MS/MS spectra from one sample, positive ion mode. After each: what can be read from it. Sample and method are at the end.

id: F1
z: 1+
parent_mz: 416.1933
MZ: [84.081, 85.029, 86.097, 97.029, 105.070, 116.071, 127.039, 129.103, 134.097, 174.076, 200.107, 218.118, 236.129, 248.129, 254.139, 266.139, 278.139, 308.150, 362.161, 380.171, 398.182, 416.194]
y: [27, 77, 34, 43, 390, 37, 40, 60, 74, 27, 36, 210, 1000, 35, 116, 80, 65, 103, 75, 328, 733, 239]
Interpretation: Ion formula probably C19H30NO9+. Estimated probability 0.71. Eluted at 1.3 min.
Annotated peaks: 85.029 C4H5O2+ | 97.029 C5H5O2+ | 105.070 C8H9+ | 134.097 C9H12N+ | 218.118 C13H16NO2+ | 236.129 C13H18NO3+ | 254.139 C13H20NO4+ | 266.139 C14H20NO4+ | 278.139 C15H20NO4+ | 308.150 C16H22NO5+ | 362.161 C19H24NO6+ loss of 3 H2O | 380.171 C19H26NO7+ loss of 2 H2O | 398.182 C19H28NO8+ loss of H2O | 416.194 precursor

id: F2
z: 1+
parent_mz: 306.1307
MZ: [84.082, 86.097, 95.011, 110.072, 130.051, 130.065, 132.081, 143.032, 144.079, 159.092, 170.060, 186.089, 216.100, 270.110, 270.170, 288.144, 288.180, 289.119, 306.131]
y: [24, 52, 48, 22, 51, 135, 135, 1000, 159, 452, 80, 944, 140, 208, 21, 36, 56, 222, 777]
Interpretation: Tentatively 3,4,5,6-tetrahydroxy-2-(2-phenylethylamino)hexanal, O=CC(NCCc1ccccc1)C(O)C(O)C(O)CO or a related isomer (C14H21NO5, [M+Na]+). Estimated probability 0.52. Eluted at 1.4 min.
Ranked candidates for C14H21NO5 [M+Na]+: 3,4,5,6-tetrahydroxy-2-(2-phenylethylamino)hexanal, O=CC(NCCc1ccccc1)C(O)C(O)C(O)CO (0.27) | not listed (0.73)
Annotated peaks: 86.097 C5H12N+ | 95.011 C3H4NaO2+ | 130.051 C5H8NO3+ | 130.065 C9H8N+ | 132.081 C9H10N+ | 143.032 C4H8NaO4+ | 144.079 C8H11NNa+ | 170.060 C11H8NO+ | 186.089 C10H13NNaO+ | 216.100 C11H15NNaO2+ loss of C3H6O3 | 306.131 precursor

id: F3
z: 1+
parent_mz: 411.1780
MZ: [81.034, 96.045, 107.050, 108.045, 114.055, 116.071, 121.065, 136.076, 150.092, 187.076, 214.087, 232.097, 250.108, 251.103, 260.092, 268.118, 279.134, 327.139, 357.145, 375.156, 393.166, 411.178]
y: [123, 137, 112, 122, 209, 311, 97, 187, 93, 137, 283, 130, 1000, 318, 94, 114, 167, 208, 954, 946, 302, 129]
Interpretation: Ion formula probably C19H27N2O8+. Estimated probability 0.58. Eluted at 1.4 min.
Ranked candidates for C19H26N2O8 [M+H]+: O=C(O)C1CCCN1C(=O)C(Cc1ccc(O)cc1)NCC1(O)OCC(O)C1O (in silico) (0.15) | not listed (0.85)
Annotated peaks: 81.034 C5H5O+ | 96.045 C5H6NO+ | 107.050 C7H7O+ | 108.045 C6H6NO+ | 114.055 C5H8NO2+ | 116.071 C5H10NO2+ | 121.065 C8H9O+ | 136.076 C8H10NO+ | 150.092 C9H12NO+ | 187.076 C12H11O2+ | 214.087 C13H12NO2+ | 232.097 C13H14NO3+ | 250.108 C13H16NO4+ | 251.103 C12H15N2O4+ | 260.092 C14H14NO4+ | 268.118 C13H18NO5+ | 279.134 C14H19N2O4+ | 357.145 C19H21N2O5+ loss of 3 H2O | 375.156 C19H23N2O6+ loss of 2 H2O | 393.166 C19H25N2O7+ loss of H2O | 411.178 precursor

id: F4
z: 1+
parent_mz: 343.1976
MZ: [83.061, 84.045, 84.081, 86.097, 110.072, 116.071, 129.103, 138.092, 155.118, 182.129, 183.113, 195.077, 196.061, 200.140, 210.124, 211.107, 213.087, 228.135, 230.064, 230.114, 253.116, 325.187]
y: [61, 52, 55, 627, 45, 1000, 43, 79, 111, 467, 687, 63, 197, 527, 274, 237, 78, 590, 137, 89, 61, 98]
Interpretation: Tentatively Leu-Asn-Pro, CC(C)CC(N)C(=O)NC(CC(N)=O)C(=O)N1CCCC1C(=O)O or a related isomer (C15H26N4O5, [M+H]+). Estimated probability 0.51. Eluted at 1.4 min.
Ranked candidates for C15H26N4O5 [M+H]+: Leu-Asn-Pro, CC(C)CC(N)C(=O)NC(CC(N)=O)C(=O)N1CCCC1C(=O)O (0.51) | Ile-Asn-Pro, CCC(C)C(N)C(=O)NC(CC(N)=O)C(=O)N1CCCC1C(=O)O (0.08) | not listed (0.41)
Annotated peaks: 83.061 C4H7N2+ | 84.045 C4H6NO+ | 84.081 C5H10N+ | 86.097 C5H12N+ | 110.072 C5H8N3+ | 116.071 C5H10NO2+ | 129.103 C6H13N2O+ | 138.092 C8H12NO+ | 155.118 C8H15N2O+ | 182.129 C9H16N3O+ | 183.113 C9H15N2O2+ | 195.077 C9H11N2O3+ | 196.061 C9H10NO4+ | 200.140 C9H18N3O2+ | 210.124 C10H16N3O2+ | 211.107 C10H15N2O3+ | 213.087 C9H13N2O4+ | 228.135 C10H18N3O3+ | 230.114 C9H16N3O4+ | 325.187 C15H25N4O4+ loss of H2O

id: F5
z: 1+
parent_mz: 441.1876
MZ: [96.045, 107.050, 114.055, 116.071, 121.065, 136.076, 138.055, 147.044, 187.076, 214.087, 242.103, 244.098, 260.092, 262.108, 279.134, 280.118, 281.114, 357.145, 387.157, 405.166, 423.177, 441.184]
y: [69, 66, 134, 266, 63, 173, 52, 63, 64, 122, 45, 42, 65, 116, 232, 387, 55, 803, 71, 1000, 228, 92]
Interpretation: Likely formula C20H28N2O9 ([M+H]+, ion C20H29N2O9+). Estimated probability 0.81. Eluted at 1.4 min.
Ranked candidates for C20H28N2O9 [M+H]+: O=C(CNC(Cc1ccc(O)cc1)C(=O)N1CCCC1C(=O)O)C(O)C(O)C(O)CO (in silico) (0.09) | O=C(O)C1CCCN1C(=O)C(Cc1ccc(O)cc1)NCC1(O)OC(CO)C(O)C1O (in silico) (0.05) | not listed (0.86)
Annotated peaks: 96.045 C5H6NO+ | 107.050 C7H7O+ | 114.055 C5H8NO2+ | 116.071 C5H10NO2+ | 121.065 C8H9O+ | 136.076 C8H10NO+ | 138.055 C7H8NO2+ | 147.044 C9H7O2+ | 187.076 C12H11O2+ | 214.087 C13H12NO2+ | 242.103 C11H16NO5+ | 244.098 C14H14NO3+ | 260.092 C14H14NO4+ | 262.108 C14H16NO4+ | 279.134 C14H19N2O4+ | 280.118 C14H18NO5+ | 281.114 C13H17N2O5+ | 357.145 C19H21N2O5+ loss of CH8O4 | 387.157 C20H23N2O6+ loss of 3 H2O | 405.166 C20H25N2O7+ loss of 2 H2O | 423.177 C20H27N2O8+ loss of H2O | 441.184 precursor

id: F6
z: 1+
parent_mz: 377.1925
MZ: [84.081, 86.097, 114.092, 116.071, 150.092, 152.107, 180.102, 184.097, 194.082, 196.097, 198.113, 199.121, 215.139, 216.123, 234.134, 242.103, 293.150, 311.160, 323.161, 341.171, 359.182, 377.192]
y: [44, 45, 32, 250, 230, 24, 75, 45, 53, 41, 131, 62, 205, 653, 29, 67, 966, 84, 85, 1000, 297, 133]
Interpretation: Likely formula C16H28N2O8 ([M+H]+, ion C16H29N2O8+). Estimated probability 0.90. Eluted at 1.4 min.
Ranked candidates for C16H28N2O8 [M+H]+: CC(C)C(NCC(=O)C(O)C(O)C(O)CO)C(=O)N1CCCC1C(=O)O (in silico) (0.09) | CC(C)C(NCC1(O)OC(CO)C(O)C1O)C(=O)N1CCCC1C(=O)O (in silico) (0.05) | not listed (0.86)
Annotated peaks: 84.081 C5H10N+ | 86.097 C5H12N+ | 116.071 C5H10NO2+ | 150.092 C9H12NO+ | 180.102 C10H14NO2+ | 184.097 C9H14NO3+ | 194.082 C10H12NO3+ | 196.097 C10H14NO3+ | 198.113 C10H16NO3+ | 215.139 C10H19N2O3+ | 216.123 C10H18NO4+ | 242.103 C11H16NO5+ | 293.150 C15H21N2O4+ loss of CH8O4 | 311.160 C15H23N2O5+ loss of CH6O3 | 323.161 C16H23N2O5+ loss of 3 H2O | 341.171 C16H25N2O6+ loss of 2 H2O | 359.182 C16H27N2O7+ loss of H2O | 377.192 precursor

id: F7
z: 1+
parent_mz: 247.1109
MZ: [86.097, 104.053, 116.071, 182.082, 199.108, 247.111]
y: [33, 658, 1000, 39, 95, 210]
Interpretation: Likely Methionylproline, CSCCC(N)C(=O)N1CCCC1C(=O)O or a close isomer (C10H18N2O3S, [M+H]+). Estimated probability 0.78. Eluted at 1.4 min.
Ranked candidates for C10H18N2O3S [M+H]+: Methionylproline, CSCCC(N)C(=O)N1CCCC1C(=O)O (0.78) | not listed (0.22)
Annotated peaks: 104.053 C4H10NS+ | 116.071 C5H10NO2+ | 199.108 C9H15N2O3+ loss of CH4S | 247.111 precursor

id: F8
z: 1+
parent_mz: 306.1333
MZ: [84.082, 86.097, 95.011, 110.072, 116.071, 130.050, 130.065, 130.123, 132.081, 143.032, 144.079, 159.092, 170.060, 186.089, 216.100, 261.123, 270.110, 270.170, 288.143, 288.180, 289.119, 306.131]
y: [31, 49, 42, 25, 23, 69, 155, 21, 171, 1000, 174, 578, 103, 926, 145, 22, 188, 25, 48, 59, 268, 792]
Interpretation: Ion formula probably C14H21NNaO5+. This scan alone may not settle the call. Estimated probability 0.65. Eluted at 1.4 min.
Annotated peaks: 86.097 C5H12N+ | 95.011 C3H4NaO2+ | 130.050 C5H8NO3+ | 130.065 C9H8N+ | 132.081 C9H10N+ | 143.032 C4H8NaO4+ | 144.079 C8H11NNa+ | 170.060 C11H8NO+ | 186.089 C10H13NNaO+ | 216.100 C11H15NNaO2+ loss of C3H6O3 | 306.131 precursor

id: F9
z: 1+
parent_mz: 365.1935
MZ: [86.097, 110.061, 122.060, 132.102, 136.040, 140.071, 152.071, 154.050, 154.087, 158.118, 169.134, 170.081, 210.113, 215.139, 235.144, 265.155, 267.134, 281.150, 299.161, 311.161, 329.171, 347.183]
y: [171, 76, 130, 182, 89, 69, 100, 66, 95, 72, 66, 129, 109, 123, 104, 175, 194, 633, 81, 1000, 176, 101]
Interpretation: Likely formula C15H28N2O8 ([M+H]+, ion C15H29N2O8+). Estimated probability 0.74. Eluted at 1.4 min.
Annotated peaks: 86.097 C5H12N+ | 110.061 C6H8NO+ | 122.060 C7H8NO+ | 132.102 C6H14NO2+ | 136.040 C7H6NO2+ | 140.071 C7H10NO2+ | 152.071 C8H10NO2+ | 154.050 C7H8NO3+ | 154.087 C8H12NO2+ | 158.118 C8H16NO2+ | 169.134 C9H17N2O+ | 170.081 C8H12NO3+ | 215.139 C10H19N2O3+ | 235.144 C13H19N2O2+ | 265.155 C14H21N2O3+ | 267.134 C13H19N2O4+ loss of C2H10O4 | 281.150 C14H21N2O4+ loss of CH8O4 | 299.161 C14H23N2O5+ loss of CH6O3 | 311.161 C15H23N2O5+ loss of 3 H2O | 329.171 C15H25N2O6+ loss of 2 H2O | 347.183 C15H27N2O7+ loss of H2O

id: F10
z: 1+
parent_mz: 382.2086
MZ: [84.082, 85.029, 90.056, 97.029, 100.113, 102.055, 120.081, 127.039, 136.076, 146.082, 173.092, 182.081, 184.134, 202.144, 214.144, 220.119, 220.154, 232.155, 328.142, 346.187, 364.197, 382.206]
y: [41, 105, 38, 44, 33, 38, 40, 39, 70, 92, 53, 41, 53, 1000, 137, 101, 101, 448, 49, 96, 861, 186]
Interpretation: Likely formula C16H31NO9 ([M+H]+, ion C16H32NO9+). This scan alone may not settle the call. Estimated probability 0.82. Eluted at 1.4 min.
Annotated peaks: 84.082 C5H10N+ | 85.029 C4H5O2+ | 97.029 C5H5O2+ | 120.081 C8H10N+ | 136.076 C8H10NO+ | 146.082 C6H12NO3+ | 182.081 C9H12NO3+ | 184.134 C10H18NO2+ | 202.144 C10H20NO3+ | 214.144 C11H20NO3+ | 220.119 C9H18NO5+ | 220.154 C10H22NO4+ | 232.155 C11H22NO4+ | 346.187 C16H28NO7+ loss of 2 H2O | 364.197 C16H30NO8+ loss of H2O | 382.206 precursor

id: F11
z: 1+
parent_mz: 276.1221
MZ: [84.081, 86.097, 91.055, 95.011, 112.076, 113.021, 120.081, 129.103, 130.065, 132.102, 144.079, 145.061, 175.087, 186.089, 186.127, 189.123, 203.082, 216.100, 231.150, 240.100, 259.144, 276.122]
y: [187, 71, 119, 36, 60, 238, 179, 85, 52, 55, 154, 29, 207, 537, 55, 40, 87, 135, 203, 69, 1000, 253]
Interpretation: Ion formula probably C13H19NNaO4+. Estimated probability 0.79. Eluted at 1.4 min.
Annotated peaks: 84.081 C5H10N+ | 86.097 C5H12N+ | 91.055 C7H7+ | 112.076 C6H10NO+ | 113.021 C3H6NaO3+ | 120.081 C8H10N+ | 130.065 C9H8N+ | 132.102 C6H14NO2+ | 144.079 C8H11NNa+ | 186.089 C10H13NNaO+ loss of C3H6O3 | 186.127 C11H17NNa+ loss of C2H2O4 | 216.100 C11H15NNaO2+ loss of C2H4O2 | 276.122 precursor

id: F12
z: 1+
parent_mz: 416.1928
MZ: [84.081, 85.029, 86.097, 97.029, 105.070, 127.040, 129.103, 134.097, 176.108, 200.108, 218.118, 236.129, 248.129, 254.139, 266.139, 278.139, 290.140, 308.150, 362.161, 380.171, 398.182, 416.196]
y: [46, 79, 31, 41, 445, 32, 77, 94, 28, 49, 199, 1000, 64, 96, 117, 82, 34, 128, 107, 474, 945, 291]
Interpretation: Ion formula probably C19H30NO9+. Estimated probability 0.71. Eluted at 1.4 min.
Annotated peaks: 84.081 C5H10N+ | 85.029 C4H5O2+ | 97.029 C5H5O2+ | 105.070 C8H9+ | 134.097 C9H12N+ | 200.108 C13H14NO+ | 218.118 C13H16NO2+ | 236.129 C13H18NO3+ | 248.129 C14H18NO3+ | 254.139 C13H20NO4+ | 266.139 C14H20NO4+ | 278.139 C15H20NO4+ | 308.150 C16H22NO5+ | 362.161 C19H24NO6+ loss of 3 H2O | 380.171 C19H26NO7+ loss of 2 H2O | 398.182 C19H28NO8+ loss of H2O | 416.196 precursor

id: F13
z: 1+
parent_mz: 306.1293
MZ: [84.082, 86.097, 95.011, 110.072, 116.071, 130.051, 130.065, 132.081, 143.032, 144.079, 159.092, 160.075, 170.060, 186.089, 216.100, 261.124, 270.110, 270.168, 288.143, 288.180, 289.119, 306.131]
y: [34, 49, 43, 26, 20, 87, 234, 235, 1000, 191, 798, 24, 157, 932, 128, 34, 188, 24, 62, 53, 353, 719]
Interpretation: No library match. No formula scored well. By mass alone: 159.092 C10H11N2+, 132.081 C9H10N+, 130.065 C9H8N+, 130.051 C5H8NO3+. Eluted at 1.4 min.

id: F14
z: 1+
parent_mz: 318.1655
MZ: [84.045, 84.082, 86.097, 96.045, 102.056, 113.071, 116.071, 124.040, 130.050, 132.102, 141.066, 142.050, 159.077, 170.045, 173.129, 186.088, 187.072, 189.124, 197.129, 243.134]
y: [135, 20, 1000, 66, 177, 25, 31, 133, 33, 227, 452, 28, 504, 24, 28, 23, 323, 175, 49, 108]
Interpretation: Tentatively Gly-Glu-Leu, CC(C)CC(NC(=O)C(CCC(=O)O)NC(=O)CN)C(=O)O or a related isomer (C13H23N3O6, [M+H]+). Estimated probability 0.51. Eluted at 1.5 min.
Ranked candidates for C13H23N3O6 [M+H]+: Gly-Glu-Leu, CC(C)CC(NC(=O)C(CCC(=O)O)NC(=O)CN)C(=O)O (0.33) | Gly-Glu-Ile, CCC(C)C(NC(=O)C(CCC(=O)O)NC(=O)CN)C(=O)O (0.09) | not listed (0.58)
Annotated peaks: 84.045 C4H6NO+ | 86.097 C5H12N+ | 96.045 C5H6NO+ | 102.056 C4H8NO2+ | 124.040 C6H6NO2+ | 132.102 C6H14NO2+ | 141.066 C6H9N2O2+ | 159.077 C6H11N2O3+ | 187.072 C7H11N2O4+ | 189.124 C8H17N2O3+ | 197.129 C10H17N2O2+ | 243.134 C11H19N2O4+ loss of C2H5NO2

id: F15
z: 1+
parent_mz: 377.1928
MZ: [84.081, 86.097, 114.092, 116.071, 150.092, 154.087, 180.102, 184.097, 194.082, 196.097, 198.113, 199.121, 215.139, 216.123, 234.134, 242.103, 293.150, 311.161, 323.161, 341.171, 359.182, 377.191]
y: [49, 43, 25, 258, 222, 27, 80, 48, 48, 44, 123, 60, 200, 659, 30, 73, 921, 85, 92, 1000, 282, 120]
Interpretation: Likely formula C16H28N2O8 ([M+H]+, ion C16H29N2O8+). Estimated probability 0.90. Eluted at 1.5 min.
Ranked candidates for C16H28N2O8 [M+H]+: CC(C)C(NCC(=O)C(O)C(O)C(O)CO)C(=O)N1CCCC1C(=O)O (in silico) (0.09) | CC(C)C(NCC1(O)OC(CO)C(O)C1O)C(=O)N1CCCC1C(=O)O (in silico) (0.05) | not listed (0.86)
Annotated peaks: 84.081 C5H10N+ | 86.097 C5H12N+ | 116.071 C5H10NO2+ | 150.092 C9H12NO+ | 180.102 C10H14NO2+ | 184.097 C9H14NO3+ | 194.082 C10H12NO3+ | 196.097 C10H14NO3+ | 198.113 C10H16NO3+ | 215.139 C10H19N2O3+ | 216.123 C10H18NO4+ | 242.103 C11H16NO5+ | 293.150 C15H21N2O4+ loss of CH8O4 | 311.161 C15H23N2O5+ loss of CH6O3 | 323.161 C16H23N2O5+ loss of 3 H2O | 341.171 C16H25N2O6+ loss of 2 H2O | 359.182 C16H27N2O7+ loss of H2O | 377.191 precursor

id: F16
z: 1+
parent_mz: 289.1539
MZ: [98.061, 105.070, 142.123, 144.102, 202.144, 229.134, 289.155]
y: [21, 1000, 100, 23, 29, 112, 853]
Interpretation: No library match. Ranked ion formulas (unconfirmed): C16H21N2O3+, score 0.37. Mass differences fit C2H4O2 to 229.134. By mass alone: 142.123 C8H16NO+, 105.070 C8H9+. Eluted at 1.5 min.

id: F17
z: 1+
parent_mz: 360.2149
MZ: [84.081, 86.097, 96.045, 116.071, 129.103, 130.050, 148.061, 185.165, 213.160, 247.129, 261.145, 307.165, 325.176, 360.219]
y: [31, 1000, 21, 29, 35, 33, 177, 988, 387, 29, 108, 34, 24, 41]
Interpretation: Tentatively Ile-Val-Glu, CCC(C)C(N)C(=O)NC(C(=O)NC(CCC(=O)O)C(=O)O)C(C)C or a related isomer (C16H29N3O6, [M+H]+). Estimated probability 0.52. Eluted at 1.5 min.
Ranked candidates for C16H29N3O6 [M+H]+: Leu-Val-Glu, CC(C)CC(N)C(=O)NC(C(=O)NC(CCC(=O)O)C(=O)O)C(C)C (0.18) | Ile-Val-Glu, CCC(C)C(N)C(=O)NC(C(=O)NC(CCC(=O)O)C(=O)O)C(C)C (0.09) | Val-Leu-Glu, CC(C)CC(NC(=O)C(N)C(C)C)C(=O)NC(CCC(=O)O)C(=O)O (0.04) | not listed (0.69)
Annotated peaks: 86.097 C5H12N+ | 148.061 C5H10NO4+ | 185.165 C10H21N2O+ | 213.160 C11H21N2O2+ | 261.145 C11H21N2O5+ loss of C5H9NO

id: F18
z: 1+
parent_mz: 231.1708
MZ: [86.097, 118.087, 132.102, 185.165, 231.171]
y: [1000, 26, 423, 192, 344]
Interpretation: Likely formula C11H22N2O3 ([M+H]+, ion C11H23N2O3+). Estimated probability 0.99. Eluted at 1.5 min.
Ranked candidates for C11H22N2O3 [M+H]+: CCCCNCC(=O)NC(C(=O)O)C(C)C (0.30) | Leucylvaline, CC(C)CC(N)C(=O)NC(C(=O)O)C(C)C (0.12) | H-Ile-Val-OH, CCC(C)C(N)C(=O)NC(C(=O)O)C(C)C (0.07) | Valylleucine, CC(C)CC(NC(=O)C(N)C(C)C)C(=O)O (0.04) | not listed (0.47)
Annotated peaks: 86.097 C5H12N+ | 132.102 C6H14NO2+ loss of C5H9NO | 185.165 C10H21N2O+ loss of CH2O2 | 231.171 precursor

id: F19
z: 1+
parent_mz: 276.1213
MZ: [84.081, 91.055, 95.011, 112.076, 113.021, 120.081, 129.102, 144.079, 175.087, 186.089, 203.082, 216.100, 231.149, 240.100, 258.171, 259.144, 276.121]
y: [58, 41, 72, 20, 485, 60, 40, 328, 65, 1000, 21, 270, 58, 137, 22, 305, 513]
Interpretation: Ion formula probably C13H19NNaO4+. Estimated probability 0.79. Eluted at 1.5 min.
Annotated peaks: 84.081 C5H10N+ | 91.055 C7H7+ | 95.011 C3H4NaO2+ | 113.021 C3H6NaO3+ | 120.081 C8H10N+ | 144.079 C8H11NNa+ | 186.089 C10H13NNaO+ loss of C3H6O3 | 216.100 C11H15NNaO2+ loss of C2H4O2 | 276.121 precursor

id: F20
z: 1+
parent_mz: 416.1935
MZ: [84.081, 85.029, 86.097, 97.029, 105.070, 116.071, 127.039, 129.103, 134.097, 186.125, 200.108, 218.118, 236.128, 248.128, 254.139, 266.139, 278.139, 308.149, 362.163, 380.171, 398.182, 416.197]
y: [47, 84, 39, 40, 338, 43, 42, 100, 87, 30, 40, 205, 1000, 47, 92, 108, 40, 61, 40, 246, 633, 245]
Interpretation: Likely formula C19H29NO9 ([M+H]+, ion C19H30NO9+). Estimated probability 0.70. Eluted at 1.5 min.
Annotated peaks: 84.081 C5H10N+ | 85.029 C4H5O2+ | 97.029 C5H5O2+ | 105.070 C8H9+ | 116.071 C5H10NO2+ | 127.039 C6H7O3+ | 134.097 C9H12N+ | 200.108 C13H14NO+ | 218.118 C13H16NO2+ | 236.128 C13H18NO3+ | 248.128 C14H18NO3+ | 254.139 C13H20NO4+ | 266.139 C14H20NO4+ | 278.139 C15H20NO4+ | 308.149 C16H22NO5+ | 380.171 C19H26NO7+ loss of 2 H2O | 398.182 C19H28NO8+ loss of H2O | 416.197 precursor

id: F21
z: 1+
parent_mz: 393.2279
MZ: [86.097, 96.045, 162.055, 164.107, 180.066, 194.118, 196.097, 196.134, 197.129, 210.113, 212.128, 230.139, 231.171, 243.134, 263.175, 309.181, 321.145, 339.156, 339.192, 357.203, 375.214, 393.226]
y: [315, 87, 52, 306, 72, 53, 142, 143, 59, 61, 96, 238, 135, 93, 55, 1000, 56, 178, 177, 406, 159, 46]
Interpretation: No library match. No formula scored well. By mass alone: 96.045 C5H6NO+, 86.097 C5H12N+. Eluted at 1.5 min.

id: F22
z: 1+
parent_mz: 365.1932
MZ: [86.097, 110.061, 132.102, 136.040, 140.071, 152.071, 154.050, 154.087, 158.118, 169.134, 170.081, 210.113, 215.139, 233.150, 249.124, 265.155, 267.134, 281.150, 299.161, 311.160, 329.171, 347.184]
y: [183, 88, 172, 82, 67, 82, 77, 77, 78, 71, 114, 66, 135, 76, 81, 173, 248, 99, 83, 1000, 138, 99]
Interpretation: Likely formula C15H28N2O8 ([M+H]+, ion C15H29N2O8+). Estimated probability 0.72. Eluted at 1.5 min.
Annotated peaks: 86.097 C5H12N+ | 110.061 C6H8NO+ | 132.102 C6H14NO2+ | 136.040 C7H6NO2+ | 140.071 C7H10NO2+ | 152.071 C8H10NO2+ | 154.050 C7H8NO3+ | 154.087 C8H12NO2+ | 158.118 C8H16NO2+ | 169.134 C9H17N2O+ | 170.081 C8H12NO3+ | 215.139 C10H19N2O3+ | 233.150 C10H21N2O4+ | 249.124 C13H17N2O3+ | 265.155 C14H21N2O3+ | 267.134 C13H19N2O4+ loss of C2H10O4 | 281.150 C14H21N2O4+ loss of CH8O4 | 299.161 C14H23N2O5+ loss of CH6O3 | 311.160 C15H23N2O5+ loss of 3 H2O | 329.171 C15H25N2O6+ loss of 2 H2O | 347.184 C15H27N2O7+ loss of H2O

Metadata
Organism or sample type: Mus musculus
Instrument: Q Exactive
Study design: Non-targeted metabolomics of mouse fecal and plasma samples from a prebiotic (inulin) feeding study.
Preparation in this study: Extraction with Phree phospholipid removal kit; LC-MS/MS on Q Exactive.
Run details: extract: Phree phospholipid removal kit; material: feces; treatment: inulin prebiotic
Study: Plasma and Fecal Samples
MassIVE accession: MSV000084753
